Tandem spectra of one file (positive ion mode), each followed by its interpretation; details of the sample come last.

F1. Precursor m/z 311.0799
156.0766 ... 100.0 "C6H10N3O2+ from *Nc1cc(OC)nc(OC)n1"
108.0444 ... 48.1 "C6H6NO+"
156.0106 ... 36.3 "C6H6NO2S+ from *S(=O)(=O)c1ccc(N)cc1"
311.0810 ... 23.8 "C12H15N4O4S+ (precursor)"
245.1012 ... 23.6 "C12H13N4O2+ (H2O2S lost)"
173.0587 ... 18.7
154.0588 ... 13.2
218.0224 ... 9.1 "C6H8N3O4S+ from *S(=O)(=O)Nc1cc(OC)nc(OC)n1"
141.0529 ... 8.1
157.0789 ... 7.2
155.0655 ... 6.5 "C7H11N2S+ (C5H4N2O4 lost)"
157.0153 ... 5.8
236.0325 ... 4.7
92.0508 ... 4.3 "C6H6N+ from *c1ccc(N)cc1"
158.0774 ... 4.1
219.0215 ... 3.9
Assignment: Likely Sulfadimethoxine, COc1cc(NS(=O)(=O)c2ccc(N)cc2)nc(OC)n1 (C12H14N4O4S, [M+H]+). (p = 0.78). RT 259 s.
Chance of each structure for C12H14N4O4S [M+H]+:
- Sulfadimethoxine, COc1cc(NS(=O)(=O)c2ccc(N)cc2)nc(OC)n1, p=0.78
- sulphamoprine, COc1cc(OC)nc(NS(=O)(=O)c2ccc(N)cc2)n1, p=0.09
- Sulfadoxine, COc1ncnc(NS(=O)(=O)c2ccc(N)cc2)c1OC, p=0.05
- something else, p=0.08

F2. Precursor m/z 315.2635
212.2001 ... 100.0 "C13H26NO+ (C4H9NO2 lost)"
155.1435 ... 19.2 "C10H19O+ (C7H16N2O2 lost)"
213.2033 ... 14.4
95.0847 ... 3.3
Assignment: Tentatively 2-[3-(decanoylamino)propyl-dimethylazaniumyl]acetate, CCCCCCCCCC(=O)NCCC[N+](C)(C)CC(=O)[O-] (C17H34N2O3, [M+H]+). (p = 0.54). RT 306 s.
Chance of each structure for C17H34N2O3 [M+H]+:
- 2-[3-(decanoylamino)propyl-dimethylazaniumyl]acetate, CCCCCCCCCC(=O)NCCC[N+](C)(C)CC(=O)[O-], p=0.54
- something else, p=0.46

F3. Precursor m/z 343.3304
282.2787 ... 100.0 "C18H36NO+ (C2H7NO lost)"
255.2308 ... 66.0 "C16H31O2+ (C4H12N2 lost)"
283.2815 ... 23.5
326.3049 ... 16.8 "C20H40NO2+ (NH3 lost)"
256.2329 ... 13.9
327.3067 ... 9.8
343.3257 ... 5.3
284.2823 ... 5.0
Assignment: C20H43N2O2+; most likely C20H42N2O2 as [M+H]+. No structure assigned. (p = 0.97). RT 442 s.
Chance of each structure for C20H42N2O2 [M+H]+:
- N-[2-(2-hydroxyethylamino)ethyl]hexadecanamide, CCCCCCCCCCCCCCCC(=O)NCCNCCO, p=0.30
- CCCCCCCCCCCCCCCC(=O)N(CCN)CCO (in silico), p=0.09
- something else, p=0.61

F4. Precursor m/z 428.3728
309.2781 ... 100.0 "C20H37O2+ (C5H13NO2 lost)"
310.2818 ... 21.9
428.3732 ... 11.4 "C25H50NO4+ (precursor)"
385.1764 ... 5.2
311.2833 ... 3.2
Assignment: [M]+ of C25H50NO4; a weak lead is CCCCCCCCC=CCCCCCCCC(=O)OCC[N+](C)(CCO)CCO or something close to it. (p = 0.59). RT 487 s.
Chance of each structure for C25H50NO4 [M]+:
- CCCCCCCCC=CCCCCCCCC(=O)OCC[N+](C)(CCO)CCO, p=0.59
- something else, p=0.41

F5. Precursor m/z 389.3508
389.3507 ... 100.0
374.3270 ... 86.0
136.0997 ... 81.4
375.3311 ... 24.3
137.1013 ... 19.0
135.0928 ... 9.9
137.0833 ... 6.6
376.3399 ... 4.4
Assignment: Ranked ion formulas (unconfirmed): C25H45N2O+, score 0.38. RT 500 s.

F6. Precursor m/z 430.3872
311.2929 ... 100.0 "C20H39O2+ (C5H13NO2 lost)"
312.2951 ... 24.0
430.3862 ... 8.4 "C25H52NO4+ (precursor)"
428.2669 ... 3.2
Assignment: [M]+ of C25H52NO4; a weak lead is bis(2-hydroxyethyl)-methyl-(2-octadecanoyloxyethyl)azanium, CCCCCCCCCCCCCCCCCC(=O)OCC[N+](C)(CCO)CCO or something close to it. (p = 0.62). RT 522 s.
Chance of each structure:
- bis(2-hydroxyethyl)-methyl-(2-octadecanoyloxyethyl)azanium, CCCCCCCCCCCCCCCCCC(=O)OCC[N+](C)(CCO)CCO as [M]+, p=0.62
- 2-(2-prop-2-enoxyethoxy)ethyl octadecanoate, C=CCOCCOCCOC(=O)CCCCCCCCCCCCCCCCC as [M+NH4]+, p=0.04
- 2-[2-[2-(methylamino)ethoxy]ethoxy]ethyl octadecanoate, CCCCCCCCCCCCCCCCCC(=O)OCCOCCOCCNC as [M+H]+, p=0.03
- something else, p=0.31

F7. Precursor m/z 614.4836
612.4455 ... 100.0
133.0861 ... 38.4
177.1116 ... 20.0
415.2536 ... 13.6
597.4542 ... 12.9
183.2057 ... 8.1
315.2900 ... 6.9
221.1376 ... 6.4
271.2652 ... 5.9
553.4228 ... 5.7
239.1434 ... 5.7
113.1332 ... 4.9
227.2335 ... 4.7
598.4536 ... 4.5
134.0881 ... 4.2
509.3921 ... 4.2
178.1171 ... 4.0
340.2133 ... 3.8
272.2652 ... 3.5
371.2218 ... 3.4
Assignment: C31H68NO10+; most likely C31H64O10 as [M+NH4]+. No structure assigned. RT 530 s.

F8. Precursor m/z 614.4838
133.0859 ... 100.0 "C6H13O3+"
177.1118 ... 62.8
612.4435 ... 34.5
597.4556 ... 30.0 "C31H65O10+ (NH3 lost)"
221.1375 ... 20.8 "C10H21O5+"
614.4766 ... 19.9 "C31H68NO10+ (precursor)"
183.2107 ... 18.4 "C13H27+"
415.2516 ... 17.9 "C18H39O10+ (C13H29N lost)"
598.4562 ... 15.2 "C30H64NO10+ (CH4 lost)"
271.2624 ... 13.0 "C17H35O2+"
227.2358 ... 10.2 "C15H31O+"
315.2908 ... 9.2 "C19H39O3+"
134.0892 ... 9.0
283.1750 ... 8.5 "C12H27O7+"
371.2253 ... 8.4 "C16H35O9+"
535.3145 ... 8.4
265.1630 ... 7.2 "C12H25O6+"
117.0928 ... 7.0 "C6H13O2+"
175.0953 ... 6.3 "C8H15O4+"
309.1837 ... 5.7
178.1127 ... 5.6
416.2560 ... 5.6
272.2672 ... 5.2
89.0605 ... 4.9 "C4H9O2+"
327.1995 ... 4.8 "C14H31O8+"
553.4211 ... 4.8
Assignment: [M+NH4]+ of C31H64O10; a weak lead is CCCCCCCCCCCCCOCCOCCOCCOCCOCCOCCOCCOCCOCCO or something close to it. (p = 0.51). RT 531 s.
Chance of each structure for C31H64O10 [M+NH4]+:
- CCCCCCCCCCCCCOCCOCCOCCOCCOCCOCCOCCOCCOCCO, p=0.37
- CC(C)CCCCCCCCCCOCCOCCOCCOCCOCCOCCOCCOCCOCCO, p=0.06
- CCCCCCCCCCC(C)COCCOCCOCCOCCOCCOCCOCCOCCOCCO, p=0.04
- something else, p=0.53

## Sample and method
Species named by the depositors: Homo sapiens
MS platform: maXis
Preparation in this study: Dust extracts analysed by reversed-phase LC on a Bruker maXis QTOF, positive mode data-dependent MS/MS, m/z 50-2000, 16 min gradient.
Health: no asthma
Material: child mattress dust
Study: Mattress Dust
Tags: asthma
MassIVE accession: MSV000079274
